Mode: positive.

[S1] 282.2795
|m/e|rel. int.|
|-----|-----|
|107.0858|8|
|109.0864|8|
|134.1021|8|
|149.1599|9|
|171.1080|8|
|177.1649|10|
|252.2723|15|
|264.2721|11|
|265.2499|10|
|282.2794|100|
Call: Ion formula C18H36NO+; adduct and structure open. A better scan would help confirm this. It comes off at 340 s.

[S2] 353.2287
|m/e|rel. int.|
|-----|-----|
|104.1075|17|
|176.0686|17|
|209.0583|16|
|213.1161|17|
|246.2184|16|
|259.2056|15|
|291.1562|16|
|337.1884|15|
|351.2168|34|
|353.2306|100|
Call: Ion formula probably C18H34NaO5+. This ion alone may not settle the call. It comes off at 271 s.

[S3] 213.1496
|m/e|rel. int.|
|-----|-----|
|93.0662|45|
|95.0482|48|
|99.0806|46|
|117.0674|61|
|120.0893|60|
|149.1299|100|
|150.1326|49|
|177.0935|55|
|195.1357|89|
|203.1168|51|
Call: Ion formula probably C12H21O3+. Much of the strong signal is not assigned to this ion. It comes off at 271 s.

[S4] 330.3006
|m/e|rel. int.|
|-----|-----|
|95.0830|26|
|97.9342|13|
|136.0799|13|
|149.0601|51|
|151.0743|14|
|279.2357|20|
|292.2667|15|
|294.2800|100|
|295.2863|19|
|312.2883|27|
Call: Ion formula C19H40NO3+; adduct and structure open. It comes off at 314 s.

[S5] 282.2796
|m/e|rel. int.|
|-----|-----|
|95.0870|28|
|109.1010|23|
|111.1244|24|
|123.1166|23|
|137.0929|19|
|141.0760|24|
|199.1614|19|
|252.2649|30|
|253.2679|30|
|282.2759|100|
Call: By mass alone: 123.1166 C9H15+, 109.1010 C8H13+. It comes off at 341 s.

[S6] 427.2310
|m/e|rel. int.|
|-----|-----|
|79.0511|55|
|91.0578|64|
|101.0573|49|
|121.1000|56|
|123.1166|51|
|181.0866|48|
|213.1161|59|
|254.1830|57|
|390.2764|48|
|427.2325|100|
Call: Ion formula probably C20H36NaO8+. This ion alone may not settle the call. Much of the strong signal is not assigned to this ion. It comes off at 274 s.

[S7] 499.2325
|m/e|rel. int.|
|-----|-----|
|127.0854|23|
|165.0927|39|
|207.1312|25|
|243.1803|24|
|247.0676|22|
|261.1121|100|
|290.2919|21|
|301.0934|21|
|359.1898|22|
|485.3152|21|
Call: Ion formula probably C26H36NaO8+. This ion alone may not settle the call. Much of the strong signal is not assigned to this ion. It comes off at 257 s.

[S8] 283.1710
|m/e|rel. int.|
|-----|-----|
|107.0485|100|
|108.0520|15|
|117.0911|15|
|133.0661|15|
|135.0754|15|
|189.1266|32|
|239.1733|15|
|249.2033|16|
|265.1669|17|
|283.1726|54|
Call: Formula candidates: C19H23O2+ (score 0.34, explains 38%). It comes off at 267 s.

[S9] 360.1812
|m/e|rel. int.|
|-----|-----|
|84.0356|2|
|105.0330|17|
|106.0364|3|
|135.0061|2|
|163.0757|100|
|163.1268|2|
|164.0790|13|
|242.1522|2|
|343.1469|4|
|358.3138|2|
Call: Ion formula C20H26NO5+; adduct and structure open. A better scan would help confirm this. (p = 0.92). It comes off at 368 s.
Peaks: 105.0330 C7H5O+ | 163.0757 C10H11O2+

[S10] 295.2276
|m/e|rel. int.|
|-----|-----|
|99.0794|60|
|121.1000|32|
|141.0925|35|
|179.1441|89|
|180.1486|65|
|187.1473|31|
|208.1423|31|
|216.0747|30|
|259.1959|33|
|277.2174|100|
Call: Ion formula C18H31O3+; adduct and structure open. Much of the strong signal is not assigned to this ion. It comes off at 374 s.

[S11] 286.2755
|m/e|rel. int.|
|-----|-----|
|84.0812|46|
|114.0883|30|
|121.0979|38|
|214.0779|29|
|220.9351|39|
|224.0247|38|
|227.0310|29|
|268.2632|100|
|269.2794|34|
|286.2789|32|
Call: Ion formula probably C17H36NO2+. Much of the strong signal is not assigned to this ion. It comes off at 324 s.

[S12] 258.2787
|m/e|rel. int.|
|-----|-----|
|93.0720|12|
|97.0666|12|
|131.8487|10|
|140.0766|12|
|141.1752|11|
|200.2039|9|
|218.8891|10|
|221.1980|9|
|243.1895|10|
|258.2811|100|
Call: Ion formula probably C16H36NO+. A better scan would help confirm this. It comes off at 347 s.

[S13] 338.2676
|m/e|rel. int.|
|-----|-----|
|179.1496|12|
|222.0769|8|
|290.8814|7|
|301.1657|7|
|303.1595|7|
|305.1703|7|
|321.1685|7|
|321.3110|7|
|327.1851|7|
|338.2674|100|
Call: Ion formula probably C18H37NNaO3+. This ion alone may not settle the call. It comes off at 298 s.

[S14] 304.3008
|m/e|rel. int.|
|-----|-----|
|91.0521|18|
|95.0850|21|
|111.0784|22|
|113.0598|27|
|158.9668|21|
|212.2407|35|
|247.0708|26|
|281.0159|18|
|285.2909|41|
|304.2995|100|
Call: Ion formula probably C21H38N+. Much of the strong signal is not assigned to this ion. It comes off at 353 s.

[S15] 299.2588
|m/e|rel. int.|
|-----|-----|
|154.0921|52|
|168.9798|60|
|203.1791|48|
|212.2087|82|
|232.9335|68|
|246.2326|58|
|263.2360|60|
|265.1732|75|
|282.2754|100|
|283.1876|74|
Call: Ion formula C18H35O3+; adduct and structure open. A better scan would help confirm this. Much of the strong signal is not assigned to this ion. It comes off at 348 s.

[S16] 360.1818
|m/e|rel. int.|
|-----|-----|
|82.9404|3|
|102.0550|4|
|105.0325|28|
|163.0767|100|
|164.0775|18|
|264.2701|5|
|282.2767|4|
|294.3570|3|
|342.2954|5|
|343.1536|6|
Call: Ion formula C20H26NO5+; adduct and structure open. A better scan would help confirm this. It comes off at 369 s.

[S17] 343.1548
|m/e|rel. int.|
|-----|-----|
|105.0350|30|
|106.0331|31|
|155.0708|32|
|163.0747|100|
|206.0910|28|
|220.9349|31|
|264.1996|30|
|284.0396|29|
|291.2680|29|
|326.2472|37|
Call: Ion formula C20H23O5+; adduct and structure open. A better scan would help confirm this. Much of the strong signal is not assigned to this ion. It comes off at 372 s.

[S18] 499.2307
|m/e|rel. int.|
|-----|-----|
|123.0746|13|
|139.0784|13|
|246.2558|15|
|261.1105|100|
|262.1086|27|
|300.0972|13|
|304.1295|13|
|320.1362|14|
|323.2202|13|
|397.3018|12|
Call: Ion formula probably C26H36NaO8+. This ion alone may not settle the call. Much of the strong signal is not assigned to this ion. It comes off at 251 s.

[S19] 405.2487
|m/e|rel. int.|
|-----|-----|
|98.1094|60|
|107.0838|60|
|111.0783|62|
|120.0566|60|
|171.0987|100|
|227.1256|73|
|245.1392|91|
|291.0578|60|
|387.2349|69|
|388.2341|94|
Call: Ion formula probably C21H35F2O5+. A better scan would help confirm this. Much of the strong signal is not assigned to this ion. It comes off at 258 s.

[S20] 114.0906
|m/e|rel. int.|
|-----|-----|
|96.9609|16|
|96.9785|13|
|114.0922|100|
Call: Ion formula C6H12NO+; adduct and structure open. A better scan would help confirm this. It comes off at 264 s.

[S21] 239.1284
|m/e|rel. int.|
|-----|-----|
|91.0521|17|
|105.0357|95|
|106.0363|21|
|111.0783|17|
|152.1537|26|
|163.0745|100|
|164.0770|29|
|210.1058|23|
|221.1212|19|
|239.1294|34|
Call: Ion formula C13H19O4+; adduct and structure open. A better scan would help confirm this. Much of the strong signal is not assigned to this ion. It comes off at 245 s.

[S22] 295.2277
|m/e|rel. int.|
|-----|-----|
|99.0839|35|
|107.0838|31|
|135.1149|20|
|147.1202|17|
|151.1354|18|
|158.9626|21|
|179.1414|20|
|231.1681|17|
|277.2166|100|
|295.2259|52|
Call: Ion formula C18H31O3+; adduct and structure open. Much of the strong signal is not assigned to this ion. It comes off at 378 s.

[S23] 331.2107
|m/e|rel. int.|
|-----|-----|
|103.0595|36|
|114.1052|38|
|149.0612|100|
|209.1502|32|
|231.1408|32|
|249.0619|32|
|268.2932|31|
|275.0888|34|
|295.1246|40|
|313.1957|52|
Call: Unknown. It comes off at 293 s.

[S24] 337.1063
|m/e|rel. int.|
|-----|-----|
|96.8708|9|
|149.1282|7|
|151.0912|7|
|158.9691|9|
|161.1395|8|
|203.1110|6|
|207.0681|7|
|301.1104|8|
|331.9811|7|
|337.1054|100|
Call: Ion formula C18H18NaO5+; adduct and structure open. This ion alone may not settle the call. It comes off at 332 s.

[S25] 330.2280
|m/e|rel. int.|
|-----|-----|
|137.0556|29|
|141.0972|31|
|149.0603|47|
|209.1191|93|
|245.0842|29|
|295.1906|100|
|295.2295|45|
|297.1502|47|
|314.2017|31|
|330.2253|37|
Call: Ion formula probably C17H32NO5+. A better scan would help confirm this. Much of the strong signal is not assigned to this ion. It comes off at 237 s.

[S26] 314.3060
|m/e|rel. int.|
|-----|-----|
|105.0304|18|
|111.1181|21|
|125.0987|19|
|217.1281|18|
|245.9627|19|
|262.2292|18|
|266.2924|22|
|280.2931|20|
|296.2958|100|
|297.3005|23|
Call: Ion formula C19H40NO2+; adduct and structure open. Much of the strong signal is not assigned to this ion. It comes off at 358 s.

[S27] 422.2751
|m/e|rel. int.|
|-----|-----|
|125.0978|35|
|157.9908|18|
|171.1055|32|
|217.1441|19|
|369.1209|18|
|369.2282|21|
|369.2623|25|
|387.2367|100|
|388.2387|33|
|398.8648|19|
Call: Ion formula probably C20H40NO8+. This ion alone may not settle the call. Much of the strong signal is not assigned to this ion. It comes off at 275 s.

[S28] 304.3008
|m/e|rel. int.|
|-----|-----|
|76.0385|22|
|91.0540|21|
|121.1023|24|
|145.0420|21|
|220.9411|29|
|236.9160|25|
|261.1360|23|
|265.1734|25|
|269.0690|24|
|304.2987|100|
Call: Ion formula C21H38N+; adduct and structure open. A better scan would help confirm this. Much of the strong signal is not assigned to this ion. It comes off at 354 s.

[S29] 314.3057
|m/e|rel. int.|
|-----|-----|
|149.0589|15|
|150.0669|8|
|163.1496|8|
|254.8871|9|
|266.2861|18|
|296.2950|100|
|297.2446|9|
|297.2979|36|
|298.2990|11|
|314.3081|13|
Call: Ion formula probably C19H40NO2+. (p = 0.87). It comes off at 355 s.
Ranked candidates for C19H39NO2 [M+H]+: 2-(methylamino)octadec-4-ene-1,3-diol, CCCCCCCCCCCCCC=CC(O)C(CO)NC (15%) | other (85%)
Peaks: 266.2861 C18H36N+ | 296.2950 C19H38NO+ | 314.3081 precursor

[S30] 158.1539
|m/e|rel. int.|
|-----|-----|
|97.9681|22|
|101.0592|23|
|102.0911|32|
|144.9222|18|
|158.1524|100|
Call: Likely formula C9H19NO ([M+H]+, ion C9H20NO+). It comes off at 270 s.

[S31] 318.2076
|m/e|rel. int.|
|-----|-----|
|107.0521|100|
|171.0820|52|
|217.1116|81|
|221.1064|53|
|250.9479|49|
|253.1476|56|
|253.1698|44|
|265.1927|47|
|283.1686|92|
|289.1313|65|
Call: Ion formula probably C19H28NO3+. A better scan would help confirm this. Much of the strong signal is not assigned to this ion. It comes off at 270 s.

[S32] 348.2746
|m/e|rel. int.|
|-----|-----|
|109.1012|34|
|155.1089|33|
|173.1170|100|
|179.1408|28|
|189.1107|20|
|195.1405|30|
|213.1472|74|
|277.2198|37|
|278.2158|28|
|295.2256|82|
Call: Ion formula probably C18H38NO5+. Much of the strong signal is not assigned to this ion. It comes off at 258 s.

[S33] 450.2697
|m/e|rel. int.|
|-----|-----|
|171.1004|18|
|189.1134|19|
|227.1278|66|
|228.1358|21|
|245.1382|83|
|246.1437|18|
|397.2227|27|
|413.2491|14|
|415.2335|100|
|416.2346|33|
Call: Ion formula probably C21H40NO9+. It comes off at 267 s.
Peaks: 171.1004 C9H15O3+ | 189.1134 C9H17O4+ | 227.1278 C12H19O4+ | 245.1382 C12H21O5+ | 397.2227 C21H33O7+ | 415.2335 C21H35O8+

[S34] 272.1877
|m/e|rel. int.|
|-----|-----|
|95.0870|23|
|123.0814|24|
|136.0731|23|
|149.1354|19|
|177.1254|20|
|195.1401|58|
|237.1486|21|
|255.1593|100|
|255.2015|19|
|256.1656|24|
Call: Ion formula probably C14H26NO4+. A better scan would help confirm this. It comes off at 277 s.

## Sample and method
Species: Homo sapiens
Acquired on: maXis
Study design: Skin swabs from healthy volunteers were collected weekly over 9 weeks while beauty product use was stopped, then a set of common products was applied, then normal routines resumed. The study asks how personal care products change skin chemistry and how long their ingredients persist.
Run details: material: skin swab, Foot; method: C18 positive ESI, maXis Q-TOF; treatment: personal products resumed; clinical group: healthy; time: week 9
Study: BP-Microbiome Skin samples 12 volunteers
